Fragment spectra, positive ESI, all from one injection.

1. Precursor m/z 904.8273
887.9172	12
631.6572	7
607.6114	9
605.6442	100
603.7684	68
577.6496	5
Ion formula probably C57H110NO6+. Retention 28.5 min.

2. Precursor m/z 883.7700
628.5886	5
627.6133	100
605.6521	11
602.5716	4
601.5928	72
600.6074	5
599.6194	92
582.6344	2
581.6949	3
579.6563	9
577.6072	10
The ion is C55H104NaO6+. A better scan would help confirm this. Retention 28.6 min.

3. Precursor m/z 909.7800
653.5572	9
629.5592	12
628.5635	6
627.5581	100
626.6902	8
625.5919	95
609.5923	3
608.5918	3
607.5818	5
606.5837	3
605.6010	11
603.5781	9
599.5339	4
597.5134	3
The ion is C57H106NaO6+. A better scan would help confirm this. Retention 28.6 min.

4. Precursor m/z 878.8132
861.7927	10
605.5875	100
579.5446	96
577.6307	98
Ion formula probably C55H108NO6+. Retention 28.6 min.

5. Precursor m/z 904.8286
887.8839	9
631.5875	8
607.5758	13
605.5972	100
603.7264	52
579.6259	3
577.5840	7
The ion is C57H110NO6+. A better scan would help confirm this. Retention 28.7 min.

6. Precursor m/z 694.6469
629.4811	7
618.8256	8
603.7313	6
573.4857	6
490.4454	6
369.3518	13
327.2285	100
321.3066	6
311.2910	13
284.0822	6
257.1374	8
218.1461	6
Ion formula probably C47H84NO2+. A better scan would help confirm this. Some main peaks are unassigned, so the spectrum may be mixed. Retention 28.8 min.

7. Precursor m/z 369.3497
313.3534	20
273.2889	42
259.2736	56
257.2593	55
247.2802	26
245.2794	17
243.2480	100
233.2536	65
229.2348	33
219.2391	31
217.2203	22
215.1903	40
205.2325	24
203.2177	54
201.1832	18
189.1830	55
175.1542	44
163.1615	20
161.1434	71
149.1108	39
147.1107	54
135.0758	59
Ion formula probably C27H45+. A better scan would help confirm this. Some main peaks are unassigned, so the spectrum may be mixed. Retention 28.9 min.

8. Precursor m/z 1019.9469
1019.9487	100	C72H123O2+ (precursor)
757.6845	3	C53H89O2+
743.6682	4	C52H87O2+
737.6952	10	C54H89+
697.6630	5	C51H85+
689.6219	6	C48H81O2+
663.6058	3	C46H79O2+
649.5907	3	C45H77O2+
407.3658	3	C30H47+
369.3508	11	C27H45+
367.3349	3	C27H43+
247.2416	3	C18H31+
175.1480	3	C13H19+
163.1479	3	C12H19+
161.1319	5	C12H17+
149.1322	5	C11H17+
147.1167	5	C11H15+
135.1166	5	C10H15+
123.1165	4	C9H15+
121.1008	3	C9H13+
109.1008	5	C8H13+
95.0850	6	C7H11+
Ion formula probably C72H123O2+. A better scan would help confirm this. Retention 28.9 min.
Structure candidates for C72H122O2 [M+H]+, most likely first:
25% CC(C)CCCC(C)C1CCC2C3CC=C4CC(CCCCCCCCC=CCCCCCCCC(=O)OC5CCC6(C)C(=CCC7C6CCC6(C)C(C(C)CCCC(C)C)CCC76)C5)CCC4(C)C3CCC12C
75% none of these

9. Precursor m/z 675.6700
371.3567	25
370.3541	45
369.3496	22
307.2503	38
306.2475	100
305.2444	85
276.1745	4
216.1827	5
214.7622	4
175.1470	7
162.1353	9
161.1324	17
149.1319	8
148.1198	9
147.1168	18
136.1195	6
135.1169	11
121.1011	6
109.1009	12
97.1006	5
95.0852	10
By mass alone: 161.1324 C12H17+, 149.1319 C11H17+, 147.1168 C11H15+, 135.1169 C10H15+, 121.1011 C9H13+, 109.1009 C8H13+, 97.1006 C7H13+, 95.0852 C7H11+. Retention 28.9 min.

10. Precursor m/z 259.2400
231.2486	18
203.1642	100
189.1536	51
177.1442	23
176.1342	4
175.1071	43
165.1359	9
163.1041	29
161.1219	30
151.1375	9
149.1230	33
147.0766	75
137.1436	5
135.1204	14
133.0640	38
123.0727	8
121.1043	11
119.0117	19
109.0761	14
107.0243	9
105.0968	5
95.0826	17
The ion is C19H31+. A better scan would help confirm this. Some main peaks are unassigned, so the spectrum may be mixed. Retention 29.0 min.

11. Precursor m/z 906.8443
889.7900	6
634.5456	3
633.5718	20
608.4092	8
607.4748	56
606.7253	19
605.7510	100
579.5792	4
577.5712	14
Ion formula probably C57H112NO6+. Retention 29.0 min.

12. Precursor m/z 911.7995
911.8026	100	C57H108NaO6+ (precursor)
656.5652	1
655.5626	2	C41H76NaO4+
634.5847	1
633.5804	2	C41H77O4+
630.5508	4
629.5464	10
628.5345	8
627.5309	20	C39H72NaO4+
608.5680	3
607.5642	10	C39H75O4+
606.5526	7
605.5496	19	C39H73O4+
599.4997	2	C37H68NaO4+
578.5220	1
577.5177	2	C37H69O4+
267.2678	1	C18H35O+
265.2520	1	C18H33O+
123.1166	1
109.1009	1	C8H13+
97.1008	1	C7H13+
95.0851	1	C7H11+
Ion C57H108NaO6+, likely [M+Na]+ of C57H108O6; structure open. Retention 29.1 min.

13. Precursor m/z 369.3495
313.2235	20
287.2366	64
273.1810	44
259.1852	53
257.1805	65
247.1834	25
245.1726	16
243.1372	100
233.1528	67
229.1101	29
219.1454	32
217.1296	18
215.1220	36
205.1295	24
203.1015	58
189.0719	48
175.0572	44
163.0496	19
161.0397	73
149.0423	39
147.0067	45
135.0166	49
The ion is C27H45+. A better scan would help confirm this. Some main peaks are unassigned, so the spectrum may be mixed. Retention 29.2 min.

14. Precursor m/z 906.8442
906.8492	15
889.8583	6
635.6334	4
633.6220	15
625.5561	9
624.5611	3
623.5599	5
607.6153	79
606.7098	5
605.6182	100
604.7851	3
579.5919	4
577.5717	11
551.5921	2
Ion formula probably C57H112NO6+. A better scan would help confirm this. Retention 29.3 min.

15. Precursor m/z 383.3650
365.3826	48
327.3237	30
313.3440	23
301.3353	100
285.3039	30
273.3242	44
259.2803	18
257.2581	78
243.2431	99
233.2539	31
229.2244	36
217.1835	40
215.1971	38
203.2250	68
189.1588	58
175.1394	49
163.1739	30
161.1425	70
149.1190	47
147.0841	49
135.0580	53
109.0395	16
The ion is C28H47+. A better scan would help confirm this. Some main peaks are unassigned, so the spectrum may be mixed. Retention 29.3 min.

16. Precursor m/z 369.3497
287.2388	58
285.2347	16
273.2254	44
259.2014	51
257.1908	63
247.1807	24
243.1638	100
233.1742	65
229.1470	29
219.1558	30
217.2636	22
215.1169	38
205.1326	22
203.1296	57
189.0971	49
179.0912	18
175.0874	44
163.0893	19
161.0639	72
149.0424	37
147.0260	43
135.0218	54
The ion is C27H45+. A better scan would help confirm this. Some main peaks are unassigned, so the spectrum may be mixed. Retention 29.3 min.

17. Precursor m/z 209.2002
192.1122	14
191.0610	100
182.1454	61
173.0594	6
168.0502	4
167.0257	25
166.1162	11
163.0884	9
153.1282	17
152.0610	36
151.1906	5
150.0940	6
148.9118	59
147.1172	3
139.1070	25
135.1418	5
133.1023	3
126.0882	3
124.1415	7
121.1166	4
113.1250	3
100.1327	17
The ion is C13H25N2+. A better scan would help confirm this. Some main peaks are unassigned, so the spectrum may be mixed. Retention 29.4 min.

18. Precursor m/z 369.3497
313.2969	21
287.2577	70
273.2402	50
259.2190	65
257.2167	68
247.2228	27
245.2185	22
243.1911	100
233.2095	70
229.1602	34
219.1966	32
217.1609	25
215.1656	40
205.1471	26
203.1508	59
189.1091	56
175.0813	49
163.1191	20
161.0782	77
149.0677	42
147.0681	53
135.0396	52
The ion is C27H45+. A better scan would help confirm this. Some main peaks are unassigned, so the spectrum may be mixed. Retention 29.5 min.

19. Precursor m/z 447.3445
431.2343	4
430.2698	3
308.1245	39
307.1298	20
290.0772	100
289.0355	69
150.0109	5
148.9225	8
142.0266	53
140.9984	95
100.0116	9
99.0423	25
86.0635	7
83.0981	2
Ion formula probably C28H47O4+. A better scan would help confirm this. Some main peaks are unassigned, so the spectrum may be mixed. Retention 29.6 min.

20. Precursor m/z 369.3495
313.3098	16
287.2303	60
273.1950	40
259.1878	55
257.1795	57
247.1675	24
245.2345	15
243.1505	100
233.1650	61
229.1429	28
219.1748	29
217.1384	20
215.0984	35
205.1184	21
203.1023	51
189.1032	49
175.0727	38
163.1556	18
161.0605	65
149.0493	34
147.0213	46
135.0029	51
The ion is C27H45+. A better scan would help confirm this. Some main peaks are unassigned, so the spectrum may be mixed. Retention 29.6 min.

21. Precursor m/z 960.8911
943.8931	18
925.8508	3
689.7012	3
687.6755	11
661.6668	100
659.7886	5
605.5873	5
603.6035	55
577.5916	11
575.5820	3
The ion is C61H118NO6+. A better scan would help confirm this. Retention 29.7 min.

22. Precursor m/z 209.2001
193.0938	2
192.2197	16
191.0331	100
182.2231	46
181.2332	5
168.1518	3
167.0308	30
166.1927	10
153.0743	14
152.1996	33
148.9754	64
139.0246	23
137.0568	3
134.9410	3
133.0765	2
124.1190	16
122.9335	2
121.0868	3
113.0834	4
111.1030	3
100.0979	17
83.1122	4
The ion is C13H25N2+. A better scan would help confirm this. Some main peaks are unassigned, so the spectrum may be mixed. Retention 29.7 min.

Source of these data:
Mass spectrometer: LTQ Velos ETD
Run type: pooled QC
Method: LC-MS/MS lipidomics, positive mode
Project: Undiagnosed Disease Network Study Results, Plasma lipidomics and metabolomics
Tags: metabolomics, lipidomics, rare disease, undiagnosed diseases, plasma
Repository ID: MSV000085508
